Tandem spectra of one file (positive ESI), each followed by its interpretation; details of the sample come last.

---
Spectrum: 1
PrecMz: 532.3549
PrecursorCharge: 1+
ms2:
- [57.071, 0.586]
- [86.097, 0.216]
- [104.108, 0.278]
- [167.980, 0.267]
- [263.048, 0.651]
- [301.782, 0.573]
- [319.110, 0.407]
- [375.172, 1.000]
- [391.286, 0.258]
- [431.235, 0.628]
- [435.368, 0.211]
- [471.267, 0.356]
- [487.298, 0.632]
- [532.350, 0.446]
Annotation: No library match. No confident formula. Fragments with one fitting formula: 104.108 C5H14NO+, 86.097 C5H12N+. Retention 1.7 min. CE 40.

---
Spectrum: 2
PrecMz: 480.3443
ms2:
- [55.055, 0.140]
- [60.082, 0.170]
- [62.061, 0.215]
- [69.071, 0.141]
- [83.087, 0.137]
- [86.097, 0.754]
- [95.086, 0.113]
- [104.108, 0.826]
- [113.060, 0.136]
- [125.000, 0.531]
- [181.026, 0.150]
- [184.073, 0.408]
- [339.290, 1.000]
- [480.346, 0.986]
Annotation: Ion formula C24H51NO6P+; adduct and structure open. Class: Glycerophospholipids. The spectrum may be mixed. Retention 1.7 min. CE 40.
Annotated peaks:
- 480.346: precursor
- 184.073: C5H15NO4P+
- 125.000: C2H6O4P+
- 113.060: C6H9O2+
- 104.108: C5H14NO+
- 95.086: C7H11+
- 86.097: C5H12N+
- 83.087: C6H11+
- 69.071: C5H9+
- 62.061: C2H8NO+
- 60.082: C3H10N+
- 55.055: C4H7+

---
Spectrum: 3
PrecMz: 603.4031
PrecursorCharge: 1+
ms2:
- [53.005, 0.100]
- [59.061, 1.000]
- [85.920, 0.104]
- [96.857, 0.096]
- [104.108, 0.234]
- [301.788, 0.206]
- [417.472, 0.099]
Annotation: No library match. No confident formula. Fragments with one fitting formula: 104.108 C5H14NO+, 59.061 C2H7N2+. Retention 1.6 min. CE 40.

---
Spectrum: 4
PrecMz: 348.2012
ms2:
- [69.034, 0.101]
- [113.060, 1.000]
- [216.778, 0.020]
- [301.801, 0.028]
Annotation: Tentatively Tetraethylene glycol dimethacrylate, C=C(C)C(=O)OCCOCCOCCOCCOC(=O)C(=C)C or a related isomer (C16H26O7, [M+NH4]+). Retention 1.6 min. CE 40.
Possible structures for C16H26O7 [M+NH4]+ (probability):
- Tetraethylene glycol dimethacrylate, C=C(C)C(=O)OCCOCCOCCOCCOC(=O)C(=C)C 0.40
- not listed 0.60
Annotated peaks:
- 113.060: C6H9O2+
- 69.034: C4H5O+

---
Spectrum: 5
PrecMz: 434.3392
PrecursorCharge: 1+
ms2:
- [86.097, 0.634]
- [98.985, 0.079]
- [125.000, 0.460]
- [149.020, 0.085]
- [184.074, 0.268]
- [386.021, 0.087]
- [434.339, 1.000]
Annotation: Likely formula C23H48NO4P ([M+H]+, ion C23H49NO4P+). Retention 1.7 min. CE 40.
Possible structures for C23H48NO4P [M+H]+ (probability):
- oleylphosphocholine, CCCCCCCCC=CCCCCCCCCOP(=O)([O-])OCC[N+](C)(C)C 0.30
- not listed 0.70
Annotated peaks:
- 434.339: precursor
- 184.074: C5H15NO4P+
- 125.000: C2H6O4P+
- 98.985: H4O4P+
- 86.097: C5H12N+

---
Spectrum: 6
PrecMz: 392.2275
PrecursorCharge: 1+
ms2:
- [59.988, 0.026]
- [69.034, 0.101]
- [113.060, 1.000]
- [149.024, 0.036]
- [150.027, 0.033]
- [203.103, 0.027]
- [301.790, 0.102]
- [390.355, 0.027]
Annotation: Tentatively C=C(C)C(=O)OCCOCCOCCOCCOCCOC(=O)C(=C)C or a related isomer (C18H30O8, [M+NH4]+). Retention 1.6 min. CE 40.
Possible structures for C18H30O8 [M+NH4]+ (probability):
- C=C(C)C(=O)OCCOCCOCCOCCOCCOC(=O)C(=C)C 0.37
- not listed 0.63
Annotated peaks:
- 113.060: C6H9O2+
- 69.034: C4H5O+

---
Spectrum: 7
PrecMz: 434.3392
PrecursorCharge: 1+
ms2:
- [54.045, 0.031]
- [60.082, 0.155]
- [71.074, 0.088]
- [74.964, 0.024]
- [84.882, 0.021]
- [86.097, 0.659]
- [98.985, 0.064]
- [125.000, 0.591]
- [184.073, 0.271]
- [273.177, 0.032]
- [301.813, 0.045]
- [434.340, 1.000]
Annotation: Likely formula C23H48NO4P ([M+H]+, ion C23H49NO4P+). Retention 1.7 min. CE 40.
Possible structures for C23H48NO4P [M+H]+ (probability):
- oleylphosphocholine, CCCCCCCCC=CCCCCCCCCOP(=O)([O-])OCC[N+](C)(C)C 0.30
- not listed 0.70
Annotated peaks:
- 434.340: precursor
- 184.073: C5H15NO4P+
- 125.000: C2H6O4P+
- 98.985: H4O4P+
- 86.097: C5H12N+
- 60.082: C3H10N+

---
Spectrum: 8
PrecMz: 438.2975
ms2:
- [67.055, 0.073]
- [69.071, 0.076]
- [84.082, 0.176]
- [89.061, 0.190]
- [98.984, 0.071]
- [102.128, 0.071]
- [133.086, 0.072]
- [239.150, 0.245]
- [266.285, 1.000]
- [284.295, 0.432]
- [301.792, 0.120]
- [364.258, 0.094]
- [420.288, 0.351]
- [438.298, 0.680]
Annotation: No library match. No confident formula. Fragments with one fitting formula: 102.128 C6H16N+, 89.061 C4H9O2+, 84.082 C5H10N+. Retention 1.7 min. CE 40.

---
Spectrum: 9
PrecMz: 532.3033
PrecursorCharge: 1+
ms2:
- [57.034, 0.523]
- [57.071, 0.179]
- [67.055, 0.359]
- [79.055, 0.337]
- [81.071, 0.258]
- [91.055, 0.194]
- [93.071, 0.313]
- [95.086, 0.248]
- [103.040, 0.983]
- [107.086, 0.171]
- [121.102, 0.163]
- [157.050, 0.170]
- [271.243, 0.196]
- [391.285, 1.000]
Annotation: Ion formula C26H47NO8P+; adduct and structure open. Retention 1.7 min. CE 40.
Annotated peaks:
- 157.050: C7H9O4+
- 121.102: C9H13+
- 107.086: C8H11+
- 103.040: C4H7O3+
- 95.086: C7H11+
- 93.071: C7H9+
- 91.055: C7H7+
- 81.071: C6H9+
- 79.055: C6H7+
- 67.055: C5H7+
- 57.071: C4H9+
- 57.034: C3H5O+

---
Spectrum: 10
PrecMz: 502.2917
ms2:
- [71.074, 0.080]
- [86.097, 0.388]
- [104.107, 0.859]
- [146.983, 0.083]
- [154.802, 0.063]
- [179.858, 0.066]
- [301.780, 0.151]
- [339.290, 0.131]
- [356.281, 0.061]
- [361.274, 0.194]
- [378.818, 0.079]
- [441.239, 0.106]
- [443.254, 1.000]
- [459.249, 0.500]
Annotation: Ion formula C23H46NNaO7P+; adduct and structure open. The spectrum may be mixed. Retention 1.7 min. CE 40.

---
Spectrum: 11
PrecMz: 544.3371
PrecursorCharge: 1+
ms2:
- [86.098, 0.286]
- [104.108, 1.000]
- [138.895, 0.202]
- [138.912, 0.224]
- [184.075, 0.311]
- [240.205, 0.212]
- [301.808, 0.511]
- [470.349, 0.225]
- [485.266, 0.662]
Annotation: Likely the lipid LPC 18:1 (C26H52NO7P, [M+Na]+). Retention 1.7 min. CE 40.
Annotated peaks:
- 485.266: C23H43NaO7P+
- 104.108: C5H14NO+
- 86.098: C5H12N+

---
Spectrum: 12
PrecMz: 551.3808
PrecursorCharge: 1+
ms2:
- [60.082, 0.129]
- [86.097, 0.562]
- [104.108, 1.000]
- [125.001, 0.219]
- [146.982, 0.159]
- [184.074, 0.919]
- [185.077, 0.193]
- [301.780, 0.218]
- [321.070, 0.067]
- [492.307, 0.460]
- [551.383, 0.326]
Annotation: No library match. No confident formula. Fragments with one fitting formula: 104.108 C5H14NO+, 86.097 C5H12N+. Retention 1.7 min. CE 40.

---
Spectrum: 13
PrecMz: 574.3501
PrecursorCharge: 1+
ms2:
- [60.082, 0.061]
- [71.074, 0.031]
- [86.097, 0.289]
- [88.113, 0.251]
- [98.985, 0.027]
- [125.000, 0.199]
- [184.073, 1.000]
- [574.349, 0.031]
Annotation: Ion formula probably C29H53NO8P+. Retention 1.7 min. CE 40.
Annotated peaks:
- 574.349: precursor
- 184.073: C5H15NO4P+
- 125.000: C2H6O4P+
- 88.113: C5H14N+
- 86.097: C5H12N+
- 60.082: C3H10N+

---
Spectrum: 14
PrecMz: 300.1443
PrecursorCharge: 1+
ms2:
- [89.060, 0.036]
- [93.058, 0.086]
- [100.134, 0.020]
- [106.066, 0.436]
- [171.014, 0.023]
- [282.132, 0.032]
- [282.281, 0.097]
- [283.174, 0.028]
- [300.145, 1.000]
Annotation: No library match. Ranked ion formulas (unconfirmed): C14H22NO6+ (55% of fragment height). If right, neutral C14H21NO6, [M+H]+. If C14H22NO6+: assigned ions: 106.066 C7H8N+, 89.060 C4H9O2+. Retention 1.7 min. CE 40.

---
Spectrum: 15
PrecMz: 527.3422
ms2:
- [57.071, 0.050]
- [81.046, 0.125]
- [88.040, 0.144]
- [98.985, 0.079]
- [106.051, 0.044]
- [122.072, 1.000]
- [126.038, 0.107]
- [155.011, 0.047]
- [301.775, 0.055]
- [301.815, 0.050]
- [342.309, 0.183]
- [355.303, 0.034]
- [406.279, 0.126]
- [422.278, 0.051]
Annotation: Ion formula probably C30H47N4O2S+. Class: Diazines. Retention 1.7 min. CE 40.
Possible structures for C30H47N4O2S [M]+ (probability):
- CCCCCC=CCC=CCCCCCCCC(=O)OCCc1sc[n+](Cc2cnc(C)nc2N)c1C (in silico) 0.12
- not listed 0.88
Annotated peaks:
- 406.279: C24H40NO2S+
- 126.038: C6H8NS+
- 122.072: C6H8N3+
- 88.040: C3H6NO2+
- 81.046: C4H5N2+
- 57.071: C4H9+

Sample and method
Sample origin: Homo sapiens
Acquired on: Thermo Q Exactive HF hybrid Orbitrap
Material: A549 cells
Time: 4 days
Treatment: mock infection (DMEM only)
Strain: A549
Dataset: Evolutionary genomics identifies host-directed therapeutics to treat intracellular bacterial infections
